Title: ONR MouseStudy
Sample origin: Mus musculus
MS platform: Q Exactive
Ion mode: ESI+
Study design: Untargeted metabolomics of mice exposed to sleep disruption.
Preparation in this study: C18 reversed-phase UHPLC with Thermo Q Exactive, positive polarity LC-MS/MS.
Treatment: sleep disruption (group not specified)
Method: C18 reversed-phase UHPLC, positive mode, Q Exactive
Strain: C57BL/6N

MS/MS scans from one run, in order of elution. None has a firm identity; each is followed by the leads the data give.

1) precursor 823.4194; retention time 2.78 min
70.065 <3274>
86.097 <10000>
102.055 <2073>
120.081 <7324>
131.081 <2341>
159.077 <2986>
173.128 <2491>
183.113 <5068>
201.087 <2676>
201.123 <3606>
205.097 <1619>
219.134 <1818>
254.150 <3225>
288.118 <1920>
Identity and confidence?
Tentative composition C37H59N8O13+. Confidence 0.78.
Annotated peaks: 70.065 C4H8N+; 86.097 C5H12N+; 102.055 C4H8NO2+; 120.081 C8H10N+; 131.081 C5H11N2O2+; 159.077 C6H11N2O3+; 173.128 C8H17N2O2+; 183.113 C9H15N2O2+; 201.087 C8H13N2O4+; 201.123 C9H17N2O3+; 205.097 C11H13N2O2+; 219.134 C9H19N2O4+; 254.150 C12H20N3O3+; 288.118 C11H18N3O6+

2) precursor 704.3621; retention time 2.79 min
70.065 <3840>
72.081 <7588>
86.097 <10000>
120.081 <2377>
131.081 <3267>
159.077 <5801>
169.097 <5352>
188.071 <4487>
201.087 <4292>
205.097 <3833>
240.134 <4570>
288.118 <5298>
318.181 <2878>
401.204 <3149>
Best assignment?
Likely formula C33H49N7O10 ([M+H]+, ion C33H50N7O10+). Confidence 0.80.
Annotated peaks: 70.065 C4H8N+; 72.081 C4H10N+; 86.097 C5H12N+; 120.081 C8H10N+; 131.081 C5H11N2O2+; 159.077 C6H11N2O3+; 169.097 C8H13N2O2+; 188.071 C11H10NO2+; 201.087 C8H13N2O4+; 205.097 C11H13N2O2+; 240.134 C11H18N3O3+; 288.118 C11H18N3O6+; 318.181 C17H24N3O3+; 401.204 C17H29N4O7+

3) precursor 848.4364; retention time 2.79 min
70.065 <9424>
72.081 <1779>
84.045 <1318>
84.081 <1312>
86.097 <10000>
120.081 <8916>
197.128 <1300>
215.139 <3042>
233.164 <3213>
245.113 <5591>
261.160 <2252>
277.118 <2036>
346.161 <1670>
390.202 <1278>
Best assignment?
Tentative composition C44H62N7O8S+. Confidence 0.62.
Annotated peaks: 70.065 C4H8N+; 72.081 C4H10N+; 84.045 C4H6NO+; 84.081 C5H10N+; 86.097 C5H12N+; 120.081 C8H10N+; 197.128 C10H17N2O2+; 215.139 C10H19N2O3+; 233.164 C14H21N2O+; 245.113 C10H17N2O5+; 261.160 C15H21N2O2+; 277.118 C14H17N2O4+

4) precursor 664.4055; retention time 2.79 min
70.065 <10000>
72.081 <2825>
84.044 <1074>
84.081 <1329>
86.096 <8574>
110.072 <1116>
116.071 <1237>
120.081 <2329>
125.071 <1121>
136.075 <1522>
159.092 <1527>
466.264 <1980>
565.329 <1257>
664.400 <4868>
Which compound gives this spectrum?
By mass alone: 159.092 C10H11N2+, 120.081 C8H10N+, 116.071 C5H10NO2+, 86.096 C5H12N+, 84.081 C5H10N+, 84.044 C4H6NO+, 72.081 C4H10N+, 70.065 C4H8N+. Commonly read as 159.092 (tryptophan immonium), 120.081 (phenylalanine immonium), 86.096 (leucine or isoleucine immonium), though other structures fit. No formula scored well. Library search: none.

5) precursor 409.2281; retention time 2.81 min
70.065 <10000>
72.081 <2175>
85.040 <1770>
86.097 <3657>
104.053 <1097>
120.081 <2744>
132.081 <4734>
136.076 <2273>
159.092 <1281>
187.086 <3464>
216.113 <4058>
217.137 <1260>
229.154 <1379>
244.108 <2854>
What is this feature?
By mass alone: 159.092 C10H11N2+, 132.081 C9H10N+, 120.081 C8H10N+, 86.097 C5H12N+, 85.040 C3H5N2O+, 72.081 C4H10N+, 70.065 C4H8N+. Commonly read as 120.081 (phenylalanine immonium), 86.097 (leucine or isoleucine immonium), 70.065 (proline immonium), though other structures fit. No formula scored well. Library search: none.

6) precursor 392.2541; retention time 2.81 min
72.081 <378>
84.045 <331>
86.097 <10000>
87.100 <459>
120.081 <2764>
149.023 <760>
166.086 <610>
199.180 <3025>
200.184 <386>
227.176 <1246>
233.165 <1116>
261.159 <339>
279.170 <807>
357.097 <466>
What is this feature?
[M+H]+ of C21H33N3O4; a weak lead is Leu-Ile-Phe, CCC(C)C(NC(=O)C(N)CC(C)C)C(=O)NC(Cc1ccccc1)C(=O)O or something close to it. Likely class: Polypeptides. Confidence 0.52.
Structure candidates for C21H33N3O4 [M+H]+, most likely first: 14% Leu-Leu-Phe, CC(C)CC(N)C(=O)NC(CC(C)C)C(=O)NC(Cc1ccccc1)C(=O)O; 5% Ile-Leu-Phe, CCC(C)C(N)C(=O)NC(CC(C)C)C(=O)NC(Cc1ccccc1)C(=O)O; 4% Ile-Ile-Phe, CCC(C)C(N)C(=O)NC(C(=O)NC(Cc1ccccc1)C(=O)O)C(C)CC; 3% Leu-Ile-Phe, CCC(C)C(NC(=O)C(N)CC(C)C)C(=O)NC(Cc1ccccc1)C(=O)O; 74% other
Annotated peaks: 86.097 C5H12N+; 120.081 C8H10N+; 149.023 C8H5O3+; 166.086 C9H12NO2+; 199.180 C11H23N2O+; 227.176 C12H23N2O2+; 233.165 C14H21N2O+; 279.170 C15H23N2O3+

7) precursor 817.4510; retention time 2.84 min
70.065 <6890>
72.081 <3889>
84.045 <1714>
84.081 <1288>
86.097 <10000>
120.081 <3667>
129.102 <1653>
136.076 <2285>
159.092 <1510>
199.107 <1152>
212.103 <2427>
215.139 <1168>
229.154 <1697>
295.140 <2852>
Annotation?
Tentative composition C39H61N8O11+. Confidence 0.56.
Annotated peaks: 70.065 C4H8N+; 72.081 C4H10N+; 84.045 C4H6NO+; 84.081 C5H10N+; 86.097 C5H12N+; 120.081 C8H10N+; 129.102 C6H13N2O+; 136.076 C8H10NO+; 159.092 C10H11N2+; 199.107 C9H15N2O3+; 212.103 C9H14N3O3+; 215.139 C10H19N2O3+; 229.154 C11H21N2O3+

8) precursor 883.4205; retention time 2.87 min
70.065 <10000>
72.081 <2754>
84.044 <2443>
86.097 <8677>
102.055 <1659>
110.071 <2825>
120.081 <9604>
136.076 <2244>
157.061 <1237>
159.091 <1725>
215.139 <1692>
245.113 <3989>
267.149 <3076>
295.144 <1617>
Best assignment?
By mass alone: 159.091 C10H11N2+, 136.076 C8H10NO+, 120.081 C8H10N+, 102.055 C4H8NO2+, 86.097 C5H12N+, 84.044 C4H6NO+, 72.081 C4H10N+, 70.065 C4H8N+. Commonly read as 159.091 (tryptophan immonium), 136.076 (tyrosine immonium), 120.081 (phenylalanine immonium), though other structures fit. No formula scored well. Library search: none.

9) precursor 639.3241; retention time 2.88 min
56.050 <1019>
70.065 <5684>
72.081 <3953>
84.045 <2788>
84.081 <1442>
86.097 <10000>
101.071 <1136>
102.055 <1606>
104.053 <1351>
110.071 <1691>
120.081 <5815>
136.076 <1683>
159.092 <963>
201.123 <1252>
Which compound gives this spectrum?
By mass alone: 159.092 C10H11N2+, 136.076 C8H10NO+, 120.081 C8H10N+, 102.055 C4H8NO2+, 101.071 C4H9N2O+, 86.097 C5H12N+, 84.081 C5H10N+, 84.045 C4H6NO+, 72.081 C4H10N+, 70.065 C4H8N+, 56.050 C3H6N+. Commonly read as 136.076 (tyrosine immonium), 120.081 (phenylalanine immonium), 86.097 (leucine or isoleucine immonium), though other structures fit. No formula scored well. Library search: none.

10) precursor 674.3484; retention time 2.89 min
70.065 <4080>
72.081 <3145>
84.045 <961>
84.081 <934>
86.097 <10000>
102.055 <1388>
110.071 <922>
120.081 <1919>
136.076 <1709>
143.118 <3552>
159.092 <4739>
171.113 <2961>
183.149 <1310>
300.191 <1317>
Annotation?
By mass alone: 159.092 C10H11N2+, 120.081 C8H10N+, 102.055 C4H8NO2+, 86.097 C5H12N+, 84.081 C5H10N+, 84.045 C4H6NO+, 72.081 C4H10N+, 70.065 C4H8N+. Commonly read as 159.092 (tryptophan immonium), 120.081 (phenylalanine immonium), 86.097 (leucine or isoleucine immonium), though other structures fit. No formula scored well. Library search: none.

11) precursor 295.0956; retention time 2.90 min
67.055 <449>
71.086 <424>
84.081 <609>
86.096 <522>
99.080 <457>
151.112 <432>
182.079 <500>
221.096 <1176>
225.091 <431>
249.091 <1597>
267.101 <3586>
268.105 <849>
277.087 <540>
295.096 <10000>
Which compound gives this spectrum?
Neutral losses: H2O to 277.087, CO to 267.101, CH2O2 to 249.091, C2H2O3 to 221.096. By mass alone: 86.096 C5H12N+, 84.081 C5H10N+, 71.086 C5H11+, 67.055 C5H7+. Commonly read as 84.081 (lysine or pipecolate immonium), though other structures fit. Ranked ion formulas (unconfirmed): C10H19N2O6S+ 0.19; C13H16ClN4O2+ 0.15. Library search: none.

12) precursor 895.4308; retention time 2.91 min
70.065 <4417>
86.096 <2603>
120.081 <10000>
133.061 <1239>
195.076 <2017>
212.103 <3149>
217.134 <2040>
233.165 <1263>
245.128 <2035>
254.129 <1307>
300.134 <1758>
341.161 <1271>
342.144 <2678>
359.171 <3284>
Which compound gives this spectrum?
Likely formula C42H58N10O12 ([M+H]+, ion C42H59N10O12+). Confidence 0.80.
Annotated peaks: 70.065 C4H8N+; 86.096 C5H12N+; 120.081 C8H10N+; 133.061 C4H9N2O3+; 195.076 C9H11N2O3+; 212.103 C9H14N3O3+; 217.134 C13H17N2O+; 233.165 C14H21N2O+; 245.128 C14H17N2O2+; 254.129 C15H16N3O+; 300.134 C16H18N3O3+

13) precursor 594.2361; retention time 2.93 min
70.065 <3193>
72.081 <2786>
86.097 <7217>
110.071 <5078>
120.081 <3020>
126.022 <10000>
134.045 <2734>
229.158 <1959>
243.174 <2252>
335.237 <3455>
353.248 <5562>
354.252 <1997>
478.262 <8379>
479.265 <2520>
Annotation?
Tentative composition C26H44NO10S2+. A better scan would help confirm this. Confidence 0.76.
Structure candidates for C26H43NO10S2 [M+H]+, most likely first: 4% CC(CCC(=O)NCCS(=O)(=O)O)C1CCC2C3C(O)CC4CC(=O)CCC4(C)C3CC(OS(=O)(=O)O)C12C (in silico); 4% CC(CCC(=O)NCCS(=O)(=O)O)C1CCC2C3C(O)C=C4CC(OS(=O)(=O)O)CCC4(C)C3CC(O)C12C; 3% CC(CCC(=O)NCCS(=O)(=O)O)C1CCC2C3C(OS(=O)(=O)O)CC4CC(=O)CCC4(C)C3CC(O)C12C (in silico); 89% other
Annotated peaks: 70.065 C4H8N+; 72.081 C4H10N+; 86.097 C5H12N+; 120.081 C8H10N+; 126.022 C2H8NO3S+; 134.045 C4H8NO4+; 229.158 C16H21O+; 243.174 C17H23O+; 335.237 C24H31O+; 353.248 C24H33O2+; 478.262 C22H40NO10+

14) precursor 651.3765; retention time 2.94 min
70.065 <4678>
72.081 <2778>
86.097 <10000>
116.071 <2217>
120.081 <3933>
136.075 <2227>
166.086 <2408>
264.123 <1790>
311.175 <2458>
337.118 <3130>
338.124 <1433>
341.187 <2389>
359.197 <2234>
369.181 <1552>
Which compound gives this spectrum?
By mass alone: 120.081 C8H10N+, 116.071 C5H10NO2+, 86.097 C5H12N+, 72.081 C4H10N+, 70.065 C4H8N+. Commonly read as 120.081 (phenylalanine immonium), 86.097 (leucine or isoleucine immonium), 70.065 (proline immonium), though other structures fit. No formula scored well. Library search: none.

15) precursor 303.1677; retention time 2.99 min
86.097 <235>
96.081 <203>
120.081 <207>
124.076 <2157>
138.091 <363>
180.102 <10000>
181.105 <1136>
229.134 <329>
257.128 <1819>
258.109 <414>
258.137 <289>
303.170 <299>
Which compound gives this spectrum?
Tentative composition C17H23N2O3+. Confidence 0.53.
Annotated peaks: 124.076 C7H10NO+; 180.102 C10H14NO2+; 257.128 C15H17N2O2+ (loss of C2H6O); 303.170 C17H23N2O3+ (precursor)

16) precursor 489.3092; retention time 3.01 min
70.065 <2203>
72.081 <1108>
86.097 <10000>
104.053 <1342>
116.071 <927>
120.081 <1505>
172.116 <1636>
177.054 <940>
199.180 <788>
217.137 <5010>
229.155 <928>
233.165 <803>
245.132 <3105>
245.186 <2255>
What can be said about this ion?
Likely formula C26H40N4O5 ([M+H]+, ion C26H41N4O5+). A better scan would help confirm this. Confidence 0.83.
Annotated peaks: 70.065 C4H8N+; 72.081 C4H10N+; 86.097 C5H12N+; 116.071 C5H10NO2+; 120.081 C8H10N+; 177.054 C10H9O3+; 199.180 C11H23N2O+; 229.155 C11H21N2O3+; 233.165 C14H21N2O+; 245.132 C19H17+; 245.186 C12H25N2O3+

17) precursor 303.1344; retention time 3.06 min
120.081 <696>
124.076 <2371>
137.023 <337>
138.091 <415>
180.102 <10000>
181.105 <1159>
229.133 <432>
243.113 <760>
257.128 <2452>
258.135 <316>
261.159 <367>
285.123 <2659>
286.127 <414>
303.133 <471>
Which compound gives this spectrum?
Likely formula C16H18N2O4 ([M+H]+, ion C16H19N2O4+). Confidence 0.89.
Annotated peaks: 120.081 C8H10N+; 124.076 C7H10NO+; 138.091 C8H12NO+; 180.102 C10H14NO2+; 229.133 C14H17N2O+ (loss of C2H2O3); 243.113 C14H15N2O2+ (loss of C2H4O2); 257.128 C15H17N2O2+ (loss of CH2O2); 285.123 C16H17N2O3+ (loss of H2O); 303.133 C16H19N2O4+ (precursor)

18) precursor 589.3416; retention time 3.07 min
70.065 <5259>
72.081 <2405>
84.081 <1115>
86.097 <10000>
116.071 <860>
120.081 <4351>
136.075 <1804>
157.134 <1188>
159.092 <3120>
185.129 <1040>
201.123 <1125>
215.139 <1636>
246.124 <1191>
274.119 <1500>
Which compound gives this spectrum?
By mass alone: 159.092 C10H11N2+, 157.134 C8H17N2O+, 120.081 C8H10N+, 116.071 C5H10NO2+, 86.097 C5H12N+, 84.081 C5H10N+, 72.081 C4H10N+, 70.065 C4H8N+. Commonly read as 159.092 (tryptophan immonium), 120.081 (phenylalanine immonium), 86.097 (leucine or isoleucine immonium), though other structures fit. No formula scored well. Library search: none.

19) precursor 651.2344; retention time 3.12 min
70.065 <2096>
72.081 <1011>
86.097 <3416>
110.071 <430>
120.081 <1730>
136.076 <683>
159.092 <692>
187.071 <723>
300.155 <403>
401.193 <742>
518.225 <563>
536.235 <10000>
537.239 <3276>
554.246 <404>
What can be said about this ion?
By mass alone: 159.092 C10H11N2+, 120.081 C8H10N+, 86.097 C5H12N+, 72.081 C4H10N+, 70.065 C4H8N+. Commonly read as 120.081 (phenylalanine immonium), 86.097 (leucine or isoleucine immonium), 70.065 (proline immonium), though other structures fit. Ranked ion formulas (unconfirmed): C25H39N4O16+ 0.40. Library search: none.

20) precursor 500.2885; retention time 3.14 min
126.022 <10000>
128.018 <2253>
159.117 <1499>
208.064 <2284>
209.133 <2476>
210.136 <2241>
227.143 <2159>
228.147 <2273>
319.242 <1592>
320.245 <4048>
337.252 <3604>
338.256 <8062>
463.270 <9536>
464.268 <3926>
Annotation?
Neutral losses: 2 H2O to 464.268. By mass alone: 159.117 C12H15+. No formula scored well. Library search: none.

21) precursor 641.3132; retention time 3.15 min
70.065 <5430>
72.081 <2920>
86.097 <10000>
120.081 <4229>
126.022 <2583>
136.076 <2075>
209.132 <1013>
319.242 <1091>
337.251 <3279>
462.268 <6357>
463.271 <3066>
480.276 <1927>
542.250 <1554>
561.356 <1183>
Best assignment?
Neutral losses: SO3 to 561.356. By mass alone: 120.081 C8H10N+, 86.097 C5H12N+, 72.081 C4H10N+, 70.065 C4H8N+. Commonly read as 120.081 (phenylalanine immonium), 86.097 (leucine or isoleucine immonium), 70.065 (proline immonium), though other structures fit. No formula scored well. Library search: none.

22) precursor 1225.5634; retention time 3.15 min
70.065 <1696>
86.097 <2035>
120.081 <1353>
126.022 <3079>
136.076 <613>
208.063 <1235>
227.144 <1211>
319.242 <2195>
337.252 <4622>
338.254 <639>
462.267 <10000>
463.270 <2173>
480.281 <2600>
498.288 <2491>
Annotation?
By mass alone: 120.081 C8H10N+, 86.097 C5H12N+, 70.065 C4H8N+. Commonly read as 70.065 (proline immonium), though other structures fit. No formula scored well. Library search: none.

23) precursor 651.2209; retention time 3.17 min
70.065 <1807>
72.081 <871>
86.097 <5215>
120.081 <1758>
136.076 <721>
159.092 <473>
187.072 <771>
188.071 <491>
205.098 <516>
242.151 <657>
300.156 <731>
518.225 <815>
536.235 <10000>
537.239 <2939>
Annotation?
By mass alone: 120.081 C8H10N+, 86.097 C5H12N+, 72.081 C4H10N+, 70.065 C4H8N+. Commonly read as 120.081 (phenylalanine immonium), 86.097 (leucine or isoleucine immonium), 70.065 (proline immonium), though other structures fit. No formula scored well. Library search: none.

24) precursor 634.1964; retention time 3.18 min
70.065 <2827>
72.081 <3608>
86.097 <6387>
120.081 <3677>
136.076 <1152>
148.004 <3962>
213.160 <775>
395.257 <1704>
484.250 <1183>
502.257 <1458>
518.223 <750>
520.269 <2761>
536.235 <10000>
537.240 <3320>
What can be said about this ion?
Tentative composition C34H28N5O8+. This ion alone may not settle the call. Confidence 0.62.
Annotated peaks: 70.065 C4H8N+; 72.081 C4H10N+; 86.097 C5H12N+; 120.081 C8H10N+; 136.076 C8H10NO+

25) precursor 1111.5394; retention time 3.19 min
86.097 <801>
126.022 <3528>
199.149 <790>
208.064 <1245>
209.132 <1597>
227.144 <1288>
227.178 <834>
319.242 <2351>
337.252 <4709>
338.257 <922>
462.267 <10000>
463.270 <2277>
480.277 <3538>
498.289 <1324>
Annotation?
By mass alone: 86.097 C5H12N+. No formula scored well. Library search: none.

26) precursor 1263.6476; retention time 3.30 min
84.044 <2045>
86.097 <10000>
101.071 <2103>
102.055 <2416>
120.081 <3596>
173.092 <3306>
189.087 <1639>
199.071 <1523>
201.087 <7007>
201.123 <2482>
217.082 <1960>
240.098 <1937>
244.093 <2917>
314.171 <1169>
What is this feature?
By mass alone: 120.081 C8H10N+, 102.055 C4H8NO2+, 101.071 C4H9N2O+, 86.097 C5H12N+, 84.044 C4H6NO+. Commonly read as 120.081 (phenylalanine immonium), 86.097 (leucine or isoleucine immonium), 84.044 (glutamate or glutamine fragment), though other structures fit. No formula scored well. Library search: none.

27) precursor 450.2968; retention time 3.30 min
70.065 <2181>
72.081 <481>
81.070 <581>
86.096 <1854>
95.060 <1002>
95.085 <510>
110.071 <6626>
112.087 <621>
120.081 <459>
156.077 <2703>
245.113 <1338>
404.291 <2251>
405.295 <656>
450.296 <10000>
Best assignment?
Tentative composition C24H40N3O5+. Confidence 0.58.
Annotated peaks: 70.065 C4H8N+; 72.081 C4H10N+; 81.070 C6H9+; 86.096 C5H12N+; 95.060 C5H7N2+; 95.085 C7H11+; 110.071 C5H8N3+; 112.087 C5H10N3+; 120.081 C8H10N+; 156.077 C6H10N3O2+; 245.113 C10H17N2O5+; 404.291 C23H38N3O3+ (loss of CH2O2); 450.296 C24H40N3O5+ (precursor)

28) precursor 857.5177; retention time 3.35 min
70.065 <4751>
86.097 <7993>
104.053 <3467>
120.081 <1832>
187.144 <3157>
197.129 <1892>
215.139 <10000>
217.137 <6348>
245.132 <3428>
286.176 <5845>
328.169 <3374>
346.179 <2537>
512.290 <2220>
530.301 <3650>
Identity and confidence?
Tentative composition C40H73N8O10S+. Confidence 0.58.
Annotated peaks: 70.065 C4H8N+; 86.097 C5H12N+; 104.053 C4H10NS+; 120.081 C8H10N+; 187.144 C9H19N2O2+; 215.139 C10H19N2O3+; 217.137 C10H21N2OS+

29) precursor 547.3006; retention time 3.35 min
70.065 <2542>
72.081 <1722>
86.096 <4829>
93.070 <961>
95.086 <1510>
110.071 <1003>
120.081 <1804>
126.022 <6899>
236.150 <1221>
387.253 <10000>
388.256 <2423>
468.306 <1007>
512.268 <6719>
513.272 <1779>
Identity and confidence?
By mass alone: 120.081 C8H10N+, 95.086 C7H11+, 93.070 C7H9+, 86.096 C5H12N+, 72.081 C4H10N+, 70.065 C4H8N+. Commonly read as 120.081 (phenylalanine immonium), 86.096 (leucine or isoleucine immonium), 70.065 (proline immonium), though other structures fit. No formula scored well. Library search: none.
